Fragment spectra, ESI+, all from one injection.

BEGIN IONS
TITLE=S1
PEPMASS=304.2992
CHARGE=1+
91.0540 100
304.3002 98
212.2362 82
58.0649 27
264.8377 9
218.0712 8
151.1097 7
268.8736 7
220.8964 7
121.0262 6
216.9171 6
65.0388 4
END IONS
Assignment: The ion is C21H38N+. Class: Benzene and substituted derivatives. This scan alone may not settle the call. (p = 0.98). tR 87 s.
Assigned peaks: 304.3002 precursor; 212.2362 C14H30N+ (loss of C7H8); 91.0540 C7H7+; 65.0388 C5H5+; 58.0649 C3H8N+

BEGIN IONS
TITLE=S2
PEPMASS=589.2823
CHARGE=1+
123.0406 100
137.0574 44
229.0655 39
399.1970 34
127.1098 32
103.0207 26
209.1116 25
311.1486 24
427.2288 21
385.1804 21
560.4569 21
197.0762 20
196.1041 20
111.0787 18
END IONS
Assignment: Mass differences fit C6H10O5 to 427.2288. tR 89 s.

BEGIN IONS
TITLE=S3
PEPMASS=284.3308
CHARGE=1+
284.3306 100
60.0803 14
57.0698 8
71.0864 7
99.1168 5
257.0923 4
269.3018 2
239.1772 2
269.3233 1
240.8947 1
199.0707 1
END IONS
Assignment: The ion is C19H42N+. Class: Organonitrogen compounds. This scan alone may not settle the call. (p = 0.98). tR 189 s.
Assigned peaks: 284.3306 precursor; 99.1168 C7H15+; 71.0864 C5H11+; 60.0803 C3H10N+; 57.0698 C4H9+

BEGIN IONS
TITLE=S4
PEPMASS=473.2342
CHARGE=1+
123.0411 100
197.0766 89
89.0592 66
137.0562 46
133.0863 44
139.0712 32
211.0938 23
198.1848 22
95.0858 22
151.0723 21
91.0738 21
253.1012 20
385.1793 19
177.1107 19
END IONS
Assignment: Fragments with one fitting formula: 133.0863 C6H13O3+, 95.0858 C7H11+, 89.0592 C4H9O2+. Often a marker: 133.0863 (polyethylene glycol unit), 89.0592 (polyethylene glycol unit); isomers are possible. tR 57 s.

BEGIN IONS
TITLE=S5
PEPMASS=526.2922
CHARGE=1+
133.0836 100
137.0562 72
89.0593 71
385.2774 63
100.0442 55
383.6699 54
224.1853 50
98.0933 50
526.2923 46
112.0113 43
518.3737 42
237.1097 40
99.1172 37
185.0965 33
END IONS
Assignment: Best ion formula, uncertain: C27H45NO7P+. This scan alone may not settle the call. tR 108 s.

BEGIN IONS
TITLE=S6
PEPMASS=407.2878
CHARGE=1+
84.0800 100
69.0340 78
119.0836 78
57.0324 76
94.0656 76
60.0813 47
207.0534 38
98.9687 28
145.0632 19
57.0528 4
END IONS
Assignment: Fragments with one fitting formula: 94.0656 C6H8N+, 84.0800 C5H10N+, 69.0340 C4H5O+, 60.0813 C3H10N+. Often a marker: 84.0800 (lysine or pipecolate immonium); isomers are possible. tR 109 s.

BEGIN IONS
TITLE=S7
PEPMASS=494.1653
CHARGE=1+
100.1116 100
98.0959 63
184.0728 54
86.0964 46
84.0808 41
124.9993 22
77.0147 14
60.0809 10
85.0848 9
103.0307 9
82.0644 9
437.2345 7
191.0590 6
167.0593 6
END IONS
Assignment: Fragments with one fitting formula: 100.1116 C6H14N+, 98.0959 C6H12N+, 86.0964 C5H12N+, 84.0808 C5H10N+, 82.0644 C5H8N+, 60.0809 C3H10N+. Often a marker: 84.0808 (lysine or pipecolate immonium); isomers are possible. tR 72 s.

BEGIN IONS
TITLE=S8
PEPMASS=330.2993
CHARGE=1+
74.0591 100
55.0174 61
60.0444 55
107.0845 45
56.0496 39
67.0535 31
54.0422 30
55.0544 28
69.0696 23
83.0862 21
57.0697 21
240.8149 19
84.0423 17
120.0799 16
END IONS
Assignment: Best ion formula, uncertain: C19H40NO3+. (p = 0.87). tR 72 s.
Assigned peaks: 120.0799 C8H10N+; 107.0845 C8H11+; 83.0862 C6H11+; 74.0591 C3H8NO+; 69.0696 C5H9+; 67.0535 C5H7+; 60.0444 C2H6NO+; 57.0697 C4H9+; 56.0496 C3H6N+; 55.0544 C4H7+; 55.0174 C3H3O+

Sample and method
Organism or sample type: Tunicata
Acquired on: 6545 Q-TOF LC/MS
Preparation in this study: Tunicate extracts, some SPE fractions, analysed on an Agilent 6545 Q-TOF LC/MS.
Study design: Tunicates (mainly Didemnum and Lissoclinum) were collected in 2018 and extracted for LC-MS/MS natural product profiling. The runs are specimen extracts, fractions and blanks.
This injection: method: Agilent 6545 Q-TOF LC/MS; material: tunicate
Dataset: South African Tunicate 2018 collection in Algoa Bay
